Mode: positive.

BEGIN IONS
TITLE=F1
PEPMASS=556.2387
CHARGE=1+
119.049 25 C8H7O+
137.060 100 C8H9O2+
147.044 19 C9H7O2+
149.060 13 C9H9O2+
151.075 39 C9H11O2+
161.059 41 C10H9O2+
163.075 15 C10H11O2+
175.075 35 C11H11O2+
179.070 51 C10H11O3+
187.075 19 C12H11O2+
193.086 13 C11H13O3+
205.086 33 C12H13O3+
309.112 23
311.127 13
END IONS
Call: Tentatively COc1cc(C(OC2OC(CO)C(O)C(O)C2O)C(CO)Oc2ccc(C=CCO)cc2OC)ccc1O or a related isomer (C26H34O12, [M+NH4]+). Retention 4.1 min.
Chance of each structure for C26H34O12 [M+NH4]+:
Citrusin A, COc1cc(C=CCO)ccc1OC(CO)C(O)c1ccc(OC2OC(CO)C(O)C(O)C2O)c(OC)c1 (0.30)
COc1ccc(C(OC2OC(CO)C(O)C(O)C2O)C(CO)Oc2ccc(C=CCO)cc2OC)cc1O (0.13)
COc1cc(C(OC2OC(CO)C(O)C(O)C2O)C(CO)Oc2ccc(C=CCO)cc2OC)ccc1O (0.11)
COc1cc(C(O)C(CO)Oc2ccc(C=CCOC3OC(CO)C(O)C(O)C3O)cc2OC)ccc1O (0.07)
COc1cc(C(O)C(COC2OC(CO)C(O)C(O)C2O)Oc2ccc(C=CCO)cc2OC)ccc1O (0.07)
something else (0.32)

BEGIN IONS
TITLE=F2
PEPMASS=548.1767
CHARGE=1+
82.065 10
100.076 5
109.028 5 C6H5O2+
121.028 100 C7H5O2+
128.070 35
139.039 6 C7H7O3+
146.081 7
196.000 4
265.070 12 C13H13O6+
266.102 65 C13H16NO5+
305.232 5
336.963 8
380.080 5
548.174 16 C26H30NO12+ precursor
END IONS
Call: Best ion formula, uncertain: C26H30NO12+. This scan alone may not settle the call. Retention 4.1 min.

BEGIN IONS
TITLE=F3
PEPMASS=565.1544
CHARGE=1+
325.070 47 C18H13O6+
337.070 40 C19H13O6+
379.080 100
397.091 70 C21H17O8+
409.091 54
421.092 26 C23H17O8+
427.102 37 C22H19O9+
439.102 27 C23H19O9+
451.102 34 C24H19O9+
457.111 37 C23H21O10+
469.113 39 C24H21O10+
493.112 31 C26H21O10+
511.122 35 C26H23O11+
529.133 35 C26H25O12+
END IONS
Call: The ion is C26H29O14+. Retention 4.1 min.

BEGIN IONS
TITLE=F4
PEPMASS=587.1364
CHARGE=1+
324.665 5
437.083 8 C21H18NaO9+
467.093 15 C22H20NaO10+
479.092 11
491.099 5
497.103 16 C23H22NaO11+
509.104 20 C24H22NaO11+
527.114 9 C24H24NaO12+
533.103 7
551.116 30
555.280 7
569.125 100 C26H26NaO13+
573.009 5
587.137 84 C26H28NaO14+ precursor
END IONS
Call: Tentatively Schaftoside, O=c1cc(-c2ccc(O)cc2)oc2c(C3OCC(O)C(O)C3O)c(O)c(C3OC(CO)C(O)C(O)C3O)c(O)c12 (C26H28O14, [M+Na]+). Retention 4.1 min.
Chance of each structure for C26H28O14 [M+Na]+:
Schaftoside, O=c1cc(-c2ccc(O)cc2)oc2c(C3OCC(O)C(O)C3O)c(O)c(C3OC(CO)C(O)C(O)C3O)c(O)c12 (0.60)
Isoschaftoside, O=c1cc(-c2ccc(O)cc2)oc2c(C3OC(CO)C(O)C(O)C3O)c(O)c(C3OCC(O)C(O)C3O)c(O)c12 (0.11)
COc1ccc(-c2cc(=O)c3c(O)c(C4OCC(O)C(O)C4O)c(O)c(C4OCC(O)C(O)C4O)c3o2)cc1O (0.03)
something else (0.26)

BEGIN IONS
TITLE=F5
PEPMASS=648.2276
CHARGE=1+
70.066 3
82.066 8 C5H8N+
110.097 2
121.081 2
141.051 2
142.086 57 C7H12NO2+
175.039 8 C10H7O3+
207.065 100 C11H11O4+
280.117 19 C14H18NO5+
351.106 10 C17H19O8+
369.118 5 C17H21O9+
636.025 2
648.226 14 C31H38NO14+ precursor
END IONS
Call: Best ion formula, uncertain: C31H38NO14+. Retention 4.1 min.
Chance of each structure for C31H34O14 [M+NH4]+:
Rutaretin 1'-(6''-sinapoylglucoside), COc1cc(C=CC(=O)OCC2OC(OC(C)(C)C3Cc4cc5ccc(=O)oc5c(O)c4O3)C(O)C(O)C2O)cc(OC)c1O (0.30)
something else (0.70)

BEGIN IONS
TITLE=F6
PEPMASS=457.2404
72.081 8
195.069 1
203.052 17 C6H12NaO6+
277.177 23 C15H26NaO3+
277.205 2
279.195 2 C17H27O3+
336.920 2
336.954 3
368.113 3
386.121 7
395.235 1
433.386 2
440.170 11
457.242 100 C21H38NaO9+ precursor
END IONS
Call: Best ion formula, uncertain: C21H38NaO9+. Retention 4.1 min.

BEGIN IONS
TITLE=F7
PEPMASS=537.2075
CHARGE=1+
85.029 3
148.040 3
166.086 23 C9H12NO2+
172.039 3
190.050 5 C10H8NO3+
204.065 76 C11H10NO3+
273.122 9 C15H17N2O3+
283.107 6 C16H15N2O3+
301.118 100 C16H17N2O4+
319.127 6
325.117 6
339.132 3
343.128 52 C18H19N2O5+
357.144 10 C19H21N2O5+
END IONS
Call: Best ion formula, uncertain: C25H33N2O11+. Retention 4.2 min.

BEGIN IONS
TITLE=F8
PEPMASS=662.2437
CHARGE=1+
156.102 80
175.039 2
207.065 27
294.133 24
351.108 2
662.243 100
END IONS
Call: Candidate ion formulas, none certain: C32H40NO14+ (score 0.74, explains 92%). Assuming C32H40NO14+: fragments: 294.133 C15H20NO5+, 207.065 C11H11O4+, 156.102 C8H14NO2+. Retention 4.2 min.

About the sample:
Sample origin: Capsicum annuum
Instrument: Orbitrap Fusion
Sample: material: stem; setting: botanical garden, adult live plants
Study: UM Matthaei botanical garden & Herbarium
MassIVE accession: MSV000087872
